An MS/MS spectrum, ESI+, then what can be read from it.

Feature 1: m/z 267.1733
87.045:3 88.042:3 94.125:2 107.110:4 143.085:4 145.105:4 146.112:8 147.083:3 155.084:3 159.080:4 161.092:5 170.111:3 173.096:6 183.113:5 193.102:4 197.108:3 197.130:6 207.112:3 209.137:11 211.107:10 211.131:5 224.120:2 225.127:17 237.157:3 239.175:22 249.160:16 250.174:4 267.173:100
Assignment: Tentative composition C19H23O+. This scan alone may not settle the call. Elutes at 365 s.

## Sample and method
Organism: Euphorbia segetalis
Mass spectrometer: Maxis II q-TOF
Preparation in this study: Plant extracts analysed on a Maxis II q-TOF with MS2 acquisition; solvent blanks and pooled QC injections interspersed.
Sample: material: stem
Study: Various plant parts
Tags: Euphorbia, LC-MS
